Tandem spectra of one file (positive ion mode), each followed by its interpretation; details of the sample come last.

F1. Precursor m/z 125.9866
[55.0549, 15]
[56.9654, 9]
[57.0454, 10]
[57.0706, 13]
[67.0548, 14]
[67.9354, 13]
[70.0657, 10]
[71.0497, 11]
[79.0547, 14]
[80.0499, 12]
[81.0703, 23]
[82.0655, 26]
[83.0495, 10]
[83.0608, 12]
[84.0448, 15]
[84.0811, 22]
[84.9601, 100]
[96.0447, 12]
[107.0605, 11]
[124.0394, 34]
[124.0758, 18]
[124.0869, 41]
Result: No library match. Formula: undetermined. RT = 2.0 min

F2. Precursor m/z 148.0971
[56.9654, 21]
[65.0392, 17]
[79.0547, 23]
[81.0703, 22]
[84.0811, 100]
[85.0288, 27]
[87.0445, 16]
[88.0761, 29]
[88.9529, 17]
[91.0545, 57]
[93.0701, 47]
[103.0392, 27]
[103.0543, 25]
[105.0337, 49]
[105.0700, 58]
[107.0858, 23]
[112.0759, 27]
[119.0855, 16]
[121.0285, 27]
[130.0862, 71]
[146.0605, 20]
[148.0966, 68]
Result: The ion is C6H14NO3+. RT = 2.0 min

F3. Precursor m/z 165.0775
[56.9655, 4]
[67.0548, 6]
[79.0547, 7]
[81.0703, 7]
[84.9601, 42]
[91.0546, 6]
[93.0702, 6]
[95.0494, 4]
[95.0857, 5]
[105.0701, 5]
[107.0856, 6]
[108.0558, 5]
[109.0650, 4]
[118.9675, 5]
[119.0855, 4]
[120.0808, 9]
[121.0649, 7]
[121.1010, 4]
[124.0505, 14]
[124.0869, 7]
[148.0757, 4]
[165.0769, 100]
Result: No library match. Formula: undetermined. By mass alone: 124.0505 C5H6N3O+, 121.0649 C8H9O+, 120.0808 C8H10N+, 119.0855 C9H11+, 109.0650 C7H9O+, 108.0558 C5H6N3+, 107.0856 C8H11+, 105.0701 C8H9+, 95.0857 C7H11+, 95.0494 C6H7O+, 93.0702 C7H9+, 91.0546 C7H7+. Commonly read as 120.0808 (phenylalanine immonium), though other structures fit. RT = 2.0 min

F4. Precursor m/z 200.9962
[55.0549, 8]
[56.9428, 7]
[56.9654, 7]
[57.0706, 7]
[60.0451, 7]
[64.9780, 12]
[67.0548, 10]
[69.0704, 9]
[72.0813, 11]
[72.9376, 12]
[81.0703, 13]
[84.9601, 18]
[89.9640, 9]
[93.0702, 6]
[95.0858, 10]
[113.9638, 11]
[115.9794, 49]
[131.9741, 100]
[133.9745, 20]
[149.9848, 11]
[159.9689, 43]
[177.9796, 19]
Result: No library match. Formula: undetermined. RT = 2.0 min

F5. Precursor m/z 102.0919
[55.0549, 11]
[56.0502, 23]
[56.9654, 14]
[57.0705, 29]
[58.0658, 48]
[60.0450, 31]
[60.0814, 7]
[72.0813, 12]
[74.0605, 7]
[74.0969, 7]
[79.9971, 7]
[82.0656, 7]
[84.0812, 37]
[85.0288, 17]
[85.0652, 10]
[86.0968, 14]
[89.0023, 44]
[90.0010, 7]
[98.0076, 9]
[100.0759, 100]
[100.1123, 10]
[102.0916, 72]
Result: The ion is C5H12NO+. RT = 2.0 min

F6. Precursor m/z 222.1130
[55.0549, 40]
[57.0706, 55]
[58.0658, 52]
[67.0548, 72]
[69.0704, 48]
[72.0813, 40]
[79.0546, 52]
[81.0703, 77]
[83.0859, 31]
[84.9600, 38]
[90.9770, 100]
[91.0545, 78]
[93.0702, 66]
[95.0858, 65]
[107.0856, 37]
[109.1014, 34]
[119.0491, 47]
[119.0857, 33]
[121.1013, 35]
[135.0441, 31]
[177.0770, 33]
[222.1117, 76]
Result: Tentative composition C12H16NO3+. This ion alone may not settle the call. (p = 0.85). RT = 1.9 min.
Annotated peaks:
55.0549 = C4H7+ (loss of C8H9NO3)
57.0706 = C4H9+ (loss of C8H7NO3)
58.0658 = C3H8N+ (loss of C9H8O3)
67.0548 = C5H7+ (loss of C7H9NO3)
69.0704 = C5H9+ (loss of C7H7NO3)
72.0813 = C4H10N+ (loss of C8H6O3)
79.0546 = C6H7+ (loss of C6H9NO3)
81.0703 = C6H9+ (loss of C6H7NO3)
83.0859 = C6H11+ (loss of C6H5NO3)
91.0545 = C7H7+ (loss of C5H9NO3)
93.0702 = C7H9+ (loss of C5H7NO3)
95.0858 = C7H11+ (loss of C5H5NO3)
107.0856 = C8H11+ (loss of C4H5NO3)
109.1014 = C8H13+ (loss of C4H3NO3)
119.0491 = C8H7O+ (loss of C4H9NO2)
119.0857 = C9H11+ (loss of C3H5NO3)
121.1013 = C9H13+ (loss of C3H3NO3)
135.0441 = C8H7O2+ (loss of C4H9NO)
222.1117 = C12H16NO3+ precursor

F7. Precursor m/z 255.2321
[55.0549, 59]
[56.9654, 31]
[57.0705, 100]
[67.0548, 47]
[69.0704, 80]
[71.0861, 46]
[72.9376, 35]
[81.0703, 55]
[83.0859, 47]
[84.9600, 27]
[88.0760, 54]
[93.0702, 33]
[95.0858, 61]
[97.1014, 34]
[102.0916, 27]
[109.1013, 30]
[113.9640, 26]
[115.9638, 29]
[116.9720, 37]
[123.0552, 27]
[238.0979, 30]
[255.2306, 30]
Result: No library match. Formula: undetermined. By mass alone: 109.1013 C8H13+, 97.1014 C7H13+, 95.0858 C7H11+, 83.0859 C6H11+, 81.0703 C6H9+, 71.0861 C5H11+, 69.0704 C5H9+, 67.0548 C5H7+, 57.0705 C4H9+, 55.0549 C4H7+. RT = 2.0 min

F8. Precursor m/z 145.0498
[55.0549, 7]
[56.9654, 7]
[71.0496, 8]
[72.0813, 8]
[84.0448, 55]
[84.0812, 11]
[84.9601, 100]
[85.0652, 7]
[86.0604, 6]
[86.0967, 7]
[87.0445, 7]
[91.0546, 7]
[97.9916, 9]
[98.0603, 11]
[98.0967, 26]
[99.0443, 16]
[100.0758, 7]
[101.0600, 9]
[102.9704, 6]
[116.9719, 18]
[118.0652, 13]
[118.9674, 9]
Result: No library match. Formula: undetermined. Losses from the precursor: CH2O2 to 99.0443. By mass alone: 101.0600 C5H9O2+, 99.0443 C5H7O2+, 91.0546 C7H7+, 87.0445 C4H7O2+, 85.0652 C5H9O+, 84.0448 C4H6NO+, 71.0496 C4H7O+, 55.0549 C4H7+. Commonly read as 84.0448 (glutamate or glutamine fragment), though other structures fit. RT = 2.0 min

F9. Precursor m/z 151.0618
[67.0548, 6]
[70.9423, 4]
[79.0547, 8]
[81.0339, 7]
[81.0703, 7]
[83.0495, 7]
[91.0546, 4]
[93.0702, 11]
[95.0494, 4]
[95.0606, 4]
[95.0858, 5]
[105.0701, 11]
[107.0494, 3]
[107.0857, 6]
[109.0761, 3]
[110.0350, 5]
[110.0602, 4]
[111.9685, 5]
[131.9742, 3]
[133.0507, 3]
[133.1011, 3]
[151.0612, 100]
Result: Tentative composition C6H7N4O+. RT = 1.9 min

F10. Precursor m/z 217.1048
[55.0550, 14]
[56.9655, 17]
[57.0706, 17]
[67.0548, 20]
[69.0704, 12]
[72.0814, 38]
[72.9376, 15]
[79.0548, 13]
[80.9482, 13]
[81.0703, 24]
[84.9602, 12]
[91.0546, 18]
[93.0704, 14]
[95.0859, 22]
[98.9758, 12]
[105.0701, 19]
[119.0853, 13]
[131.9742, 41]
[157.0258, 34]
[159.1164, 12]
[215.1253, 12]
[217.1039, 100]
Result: Tentative composition C8H18NaO5+. This spectrum alone may not be enough to confirm it. RT = 1.9 min

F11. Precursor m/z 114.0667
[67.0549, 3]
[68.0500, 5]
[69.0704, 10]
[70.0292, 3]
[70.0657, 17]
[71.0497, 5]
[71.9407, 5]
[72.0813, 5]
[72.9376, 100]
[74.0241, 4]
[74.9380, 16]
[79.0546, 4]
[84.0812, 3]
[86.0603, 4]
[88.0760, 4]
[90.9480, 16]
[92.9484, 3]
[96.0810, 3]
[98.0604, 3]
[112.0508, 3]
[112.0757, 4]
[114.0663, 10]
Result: Tentative composition C4H8N3O+. Much of the strong signal is not assigned to this ion. RT = 1.8 min

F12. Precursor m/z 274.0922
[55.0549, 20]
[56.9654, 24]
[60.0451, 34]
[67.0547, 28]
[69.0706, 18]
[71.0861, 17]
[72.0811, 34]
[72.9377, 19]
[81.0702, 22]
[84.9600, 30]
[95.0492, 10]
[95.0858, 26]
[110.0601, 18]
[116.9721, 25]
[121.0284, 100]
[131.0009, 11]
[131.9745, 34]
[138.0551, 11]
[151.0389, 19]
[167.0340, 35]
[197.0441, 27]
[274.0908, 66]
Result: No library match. Formula: undetermined. By mass alone: 138.0551 C7H8NO2+, 110.0601 C6H8NO+, 95.0492 C6H7O+, 81.0702 C6H9+, 72.0811 C4H10N+, 71.0861 C5H11+, 69.0706 C5H9+, 67.0547 C5H7+, 60.0451 C2H6NO+, 55.0549 C4H7+. RT = 2.0 min

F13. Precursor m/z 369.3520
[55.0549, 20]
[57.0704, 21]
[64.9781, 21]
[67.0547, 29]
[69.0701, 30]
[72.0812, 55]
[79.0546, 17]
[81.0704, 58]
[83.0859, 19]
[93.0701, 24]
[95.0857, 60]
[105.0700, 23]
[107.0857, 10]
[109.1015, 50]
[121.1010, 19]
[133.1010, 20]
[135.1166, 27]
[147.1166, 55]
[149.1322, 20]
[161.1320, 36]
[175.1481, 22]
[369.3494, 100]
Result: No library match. Formula: undetermined. By mass alone: 161.1320 C12H17+, 149.1322 C11H17+, 147.1166 C11H15+, 135.1166 C10H15+, 133.1010 C10H13+, 121.1010 C9H13+, 109.1015 C8H13+, 107.0857 C8H11+, 105.0700 C8H9+, 95.0857 C7H11+, 93.0701 C7H9+, 83.0859 C6H11+, 81.0704 C6H9+, 79.0546 C6H7+, 72.0812 C4H10N+, 69.0701 C5H9+, 67.0547 C5H7+, 57.0704 C4H9+, 55.0549 C4H7+. RT = 1.9 min

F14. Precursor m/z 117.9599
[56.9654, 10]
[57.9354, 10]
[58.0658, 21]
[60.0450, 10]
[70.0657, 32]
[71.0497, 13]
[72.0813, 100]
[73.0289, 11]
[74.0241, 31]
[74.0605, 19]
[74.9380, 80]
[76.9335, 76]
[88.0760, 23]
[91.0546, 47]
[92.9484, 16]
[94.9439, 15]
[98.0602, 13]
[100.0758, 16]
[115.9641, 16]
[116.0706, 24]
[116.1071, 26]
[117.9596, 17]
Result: Likely inorganic or metal-containing ion. This scan alone may not settle the call. (p = 0.78). RT = 2.0 min

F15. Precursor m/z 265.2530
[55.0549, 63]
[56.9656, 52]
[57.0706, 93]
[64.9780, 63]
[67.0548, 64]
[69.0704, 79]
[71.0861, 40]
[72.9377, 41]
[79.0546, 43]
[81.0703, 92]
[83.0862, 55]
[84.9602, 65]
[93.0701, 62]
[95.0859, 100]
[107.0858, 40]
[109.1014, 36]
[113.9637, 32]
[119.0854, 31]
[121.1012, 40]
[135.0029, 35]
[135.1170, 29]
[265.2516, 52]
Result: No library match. Formula: undetermined. By mass alone: 135.1170 C10H15+, 121.1012 C9H13+, 109.1014 C8H13+, 107.0858 C8H11+, 95.0859 C7H11+, 93.0701 C7H9+, 83.0862 C6H11+, 81.0703 C6H9+, 79.0546 C6H7+, 71.0861 C5H11+, 69.0704 C5H9+, 67.0548 C5H7+, 57.0706 C4H9+, 55.0549 C4H7+. RT = 1.8 min

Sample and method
MS platform: Q Exactive Plus
Preparation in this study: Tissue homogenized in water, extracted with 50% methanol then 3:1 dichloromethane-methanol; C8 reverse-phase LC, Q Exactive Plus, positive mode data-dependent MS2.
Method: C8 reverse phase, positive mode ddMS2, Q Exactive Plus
Run type: standard
Project: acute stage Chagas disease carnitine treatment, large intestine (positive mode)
